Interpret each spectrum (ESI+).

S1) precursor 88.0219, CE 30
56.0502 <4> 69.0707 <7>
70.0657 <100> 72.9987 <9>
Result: No formula scored well. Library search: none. tR 4.2 min.

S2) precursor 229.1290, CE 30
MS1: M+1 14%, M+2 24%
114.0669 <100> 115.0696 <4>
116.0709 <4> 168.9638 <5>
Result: Small ions: 114.0669 C4H8N3O+. Candidate ion formulas, none certain: C9H17N4O3+ (score 0.33, explains 47%). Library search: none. tR 1.3 min.

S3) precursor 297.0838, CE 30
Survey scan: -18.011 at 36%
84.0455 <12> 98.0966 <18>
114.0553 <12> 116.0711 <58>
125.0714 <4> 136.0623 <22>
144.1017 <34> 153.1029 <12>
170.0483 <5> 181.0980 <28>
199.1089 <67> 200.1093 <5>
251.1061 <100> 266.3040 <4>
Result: Precursor loses H3PO4 to 199.1089. Small ions: 153.1029 C8H13N2O+, 136.0623 C5H6N5+, 116.0711 C5H10NO2+, 114.0553 C5H8NO2+, 98.0966 C6H12N+. Possible markers: 136.0623 (protonated adenine). No formula scored well. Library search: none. tR 1.9 min.

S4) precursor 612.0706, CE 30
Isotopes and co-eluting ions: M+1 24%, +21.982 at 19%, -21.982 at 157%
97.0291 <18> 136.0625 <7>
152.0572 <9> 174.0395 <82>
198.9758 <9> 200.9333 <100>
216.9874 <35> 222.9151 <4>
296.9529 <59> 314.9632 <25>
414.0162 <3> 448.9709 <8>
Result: Ion formula C16H25N5NaO15P2+; adduct and structure open. Confidence 1.00. tR 1.6 min.
Assigned peaks: 97.0291: C5H5O2+; 136.0625: C5H6N5+; 152.0572: C5H6N5O+; 198.9758: C2H4N2O7P+

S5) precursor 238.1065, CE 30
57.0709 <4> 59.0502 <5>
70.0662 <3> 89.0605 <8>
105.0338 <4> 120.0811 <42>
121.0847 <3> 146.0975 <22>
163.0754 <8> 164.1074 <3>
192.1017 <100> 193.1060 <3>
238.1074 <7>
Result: C12H16NO4+; most likely C12H15NO4 as [M+H]+. No structure assigned. Class: Carboxylic acids and derivatives. This scan alone may not settle the call. Confidence 0.92. tR 4.5 min.
Ranked candidates for C12H15NO4 [M+H]+: N-lactoyl-phenylalanine, CC(O)C(=O)NC(Cc1ccccc1)C(=O)O 0.13; 3-hydroxypropionyl phenylalanine, O=C(CCO)NC(Cc1ccccc1)C(=O)O 0.06; other 0.81
Assigned peaks: 57.0709: C4H9+; 59.0502: C3H7O+; 89.0605: C4H9O2+; 105.0338: C7H5O+; 120.0811: C8H10N+; 146.0975: C10H12N+; 163.0754: C10H11O2+; 192.1017: C11H14NO2+; 238.1074: precursor

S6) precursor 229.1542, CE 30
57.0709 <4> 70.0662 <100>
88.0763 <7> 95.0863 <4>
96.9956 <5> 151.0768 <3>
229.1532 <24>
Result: Tentative composition C11H21N2O3+. This scan alone may not settle the call. Confidence 0.84. tR 4.9 min.
Assigned peaks: 70.0662: C4H8N+; 88.0763: C4H10NO+; 95.0863: C7H11+; 229.1532: precursor

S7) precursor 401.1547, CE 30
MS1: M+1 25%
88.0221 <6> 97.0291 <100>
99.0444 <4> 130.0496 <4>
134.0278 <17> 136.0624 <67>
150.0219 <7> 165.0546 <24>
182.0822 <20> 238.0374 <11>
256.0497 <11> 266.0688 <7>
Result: Small ions: 136.0624 C5H6N5+, 97.0291 C5H5O2+. Possible markers: 136.0624 (protonated adenine). No formula scored well. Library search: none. tR 2.3 min.

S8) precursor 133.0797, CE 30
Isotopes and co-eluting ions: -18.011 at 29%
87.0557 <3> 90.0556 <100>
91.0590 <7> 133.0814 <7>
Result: [M+H]+ of C4H9N3O2, probably Creatine, CN(CC(=O)O)C(=N)N. Class: Carboxylic acids and derivatives. What was isolated is the M+1 isotope of that ion. Confidence 0.80. tR 1.3 min.

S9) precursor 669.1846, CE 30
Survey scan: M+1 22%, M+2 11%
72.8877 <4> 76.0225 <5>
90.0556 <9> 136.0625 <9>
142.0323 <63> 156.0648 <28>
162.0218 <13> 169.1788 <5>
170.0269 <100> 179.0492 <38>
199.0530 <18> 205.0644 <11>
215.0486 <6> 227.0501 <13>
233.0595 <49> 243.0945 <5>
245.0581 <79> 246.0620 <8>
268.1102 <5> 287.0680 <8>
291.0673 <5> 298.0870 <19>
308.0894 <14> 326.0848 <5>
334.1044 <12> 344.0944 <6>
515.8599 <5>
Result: Small ions: 136.0625 C5H6N5+, 90.0556 C3H8NO2+. No formula scored well. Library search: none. tR 3.1 min.

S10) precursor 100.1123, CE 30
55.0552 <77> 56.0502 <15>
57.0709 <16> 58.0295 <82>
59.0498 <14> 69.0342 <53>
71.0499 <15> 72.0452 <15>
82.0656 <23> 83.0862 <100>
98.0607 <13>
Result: C6H14N+; most likely C6H13N as [M+H]+. No structure assigned. tR 4.8 min.

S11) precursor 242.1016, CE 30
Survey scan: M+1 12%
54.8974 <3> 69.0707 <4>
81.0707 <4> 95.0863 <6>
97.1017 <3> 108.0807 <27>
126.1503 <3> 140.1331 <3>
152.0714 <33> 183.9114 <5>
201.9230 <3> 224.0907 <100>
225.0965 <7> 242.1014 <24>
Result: Small ions: 152.0714 C8H10NO2+, 108.0807 C7H10N+, 95.0863 C7H11+. No formula scored well. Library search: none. tR 3.6 min.

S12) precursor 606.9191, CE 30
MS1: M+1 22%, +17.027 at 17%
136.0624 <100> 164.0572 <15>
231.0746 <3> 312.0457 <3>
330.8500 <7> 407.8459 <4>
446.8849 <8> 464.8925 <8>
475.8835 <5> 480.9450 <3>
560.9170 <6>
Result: Small ions: 164.0572 C6H6N5O+, 136.0624 C5H6N5+. Possible markers: 136.0624 (protonated adenine). No formula scored well. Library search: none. tR 4.6 min.

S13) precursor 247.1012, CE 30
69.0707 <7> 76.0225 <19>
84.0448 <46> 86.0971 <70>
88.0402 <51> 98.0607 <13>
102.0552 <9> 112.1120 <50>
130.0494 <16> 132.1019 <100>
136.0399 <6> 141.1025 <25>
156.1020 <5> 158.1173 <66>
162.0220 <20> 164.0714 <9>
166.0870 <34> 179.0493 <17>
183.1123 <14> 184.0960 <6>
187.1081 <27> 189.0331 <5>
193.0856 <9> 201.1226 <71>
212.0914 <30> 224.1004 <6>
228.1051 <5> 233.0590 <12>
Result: Small ions: 69.0707 C5H9+. No formula scored well. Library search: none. tR 4.7 min.

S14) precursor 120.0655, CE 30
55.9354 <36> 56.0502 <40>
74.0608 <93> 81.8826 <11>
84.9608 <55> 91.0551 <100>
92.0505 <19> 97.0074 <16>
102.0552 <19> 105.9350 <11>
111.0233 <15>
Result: [M+H]+ of C4H9NO3, probably threonine, CC(O)C(N)C(=O)O. tR 3.8 min.

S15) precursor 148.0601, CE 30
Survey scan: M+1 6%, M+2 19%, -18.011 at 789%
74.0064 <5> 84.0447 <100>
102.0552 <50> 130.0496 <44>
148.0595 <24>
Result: Likely glutamic acid, NC(CCC(=O)O)C(=O)O or a close isomer (C5H9NO4, [M+H]+). Class: Carboxylic acids and derivatives. Confidence 0.75. tR 2.1 min.
Ranked candidates for C5H9NO4 [M+H]+: glutamic acid, NC(CCC(=O)O)C(=O)O 0.47; other 0.53
Assigned peaks: 84.0447: C4H6NO+; 102.0552: C4H8NO2+; 130.0496: C5H8NO3+; 148.0595: precursor

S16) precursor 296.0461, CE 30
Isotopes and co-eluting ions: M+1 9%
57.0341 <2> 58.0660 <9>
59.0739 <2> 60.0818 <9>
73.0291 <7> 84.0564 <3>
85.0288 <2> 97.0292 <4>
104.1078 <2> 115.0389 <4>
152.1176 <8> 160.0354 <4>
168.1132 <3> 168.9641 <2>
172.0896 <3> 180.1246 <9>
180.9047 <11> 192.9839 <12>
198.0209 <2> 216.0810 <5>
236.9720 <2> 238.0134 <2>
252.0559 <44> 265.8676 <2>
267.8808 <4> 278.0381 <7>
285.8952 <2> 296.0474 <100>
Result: Precursor loses H2O to 278.0381, HPO3 to 216.0810. Small ions: 97.0292 C5H5O2+, 73.0291 C3H5O2+. No formula scored well. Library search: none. tR 1.4 min.

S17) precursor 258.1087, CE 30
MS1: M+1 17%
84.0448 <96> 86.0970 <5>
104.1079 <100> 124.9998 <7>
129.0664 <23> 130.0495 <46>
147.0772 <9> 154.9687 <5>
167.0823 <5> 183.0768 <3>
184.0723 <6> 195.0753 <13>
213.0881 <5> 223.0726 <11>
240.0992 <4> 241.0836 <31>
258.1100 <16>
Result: Tentative composition C8H21NO6P+. Confidence 0.75. tR 1.8 min.
Assigned peaks: 84.0448: C4H6NO+; 86.0970: C5H12N+; 104.1079: C5H14NO+; 124.9998: C2H6O4P+; 130.0495: C5H8NO3+; 241.0836: C8H18O6P+; 258.1100: precursor

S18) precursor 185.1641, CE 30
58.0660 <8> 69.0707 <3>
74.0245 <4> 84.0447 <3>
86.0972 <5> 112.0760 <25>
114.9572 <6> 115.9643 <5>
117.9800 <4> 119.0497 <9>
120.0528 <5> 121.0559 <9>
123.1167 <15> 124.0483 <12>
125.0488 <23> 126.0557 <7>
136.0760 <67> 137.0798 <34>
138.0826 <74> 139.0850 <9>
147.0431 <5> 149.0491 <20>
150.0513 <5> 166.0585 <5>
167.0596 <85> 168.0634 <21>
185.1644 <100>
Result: Tentative composition C10H21N2O+. This scan alone may not settle the call. Some main peaks are unassigned, so the spectrum may be mixed. tR 2.3 min.

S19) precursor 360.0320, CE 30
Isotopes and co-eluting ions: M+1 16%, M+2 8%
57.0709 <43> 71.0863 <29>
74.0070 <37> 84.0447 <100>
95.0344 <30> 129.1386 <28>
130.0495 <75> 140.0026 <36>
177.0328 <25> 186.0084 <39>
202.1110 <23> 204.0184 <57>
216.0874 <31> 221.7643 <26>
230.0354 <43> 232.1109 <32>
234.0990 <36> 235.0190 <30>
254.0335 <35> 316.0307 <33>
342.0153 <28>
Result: C11H15KNO10+; most likely C11H15NO10 as [M+K]+. No structure assigned. Class: Carboxylic acids and derivatives. Another ion of the same compound would help confirm this. Confidence 0.85. tR 2.2 min.
Assigned peaks: 57.0709: C4H9+; 71.0863: C5H11+; 84.0447: C4H6NO+; 95.0344: C2H7O4+; 130.0495: C5H8NO3+; 140.0026: C8H5K+•; 177.0328: C8H10KO2+; 186.0084: C9H7KO2+•; 204.0184: C9H9KO3+•; 216.0874: C9H14NO5+

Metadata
Source: Homo sapiens
MS platform: Agilent 6545 QTOF
Preparation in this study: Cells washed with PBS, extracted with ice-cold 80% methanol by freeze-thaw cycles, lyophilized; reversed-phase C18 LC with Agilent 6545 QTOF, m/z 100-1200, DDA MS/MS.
Strain: MDA-MB-231
Genotype: control (empty vector)
Extract: 80% methanol
Material: breast cancer cells
Run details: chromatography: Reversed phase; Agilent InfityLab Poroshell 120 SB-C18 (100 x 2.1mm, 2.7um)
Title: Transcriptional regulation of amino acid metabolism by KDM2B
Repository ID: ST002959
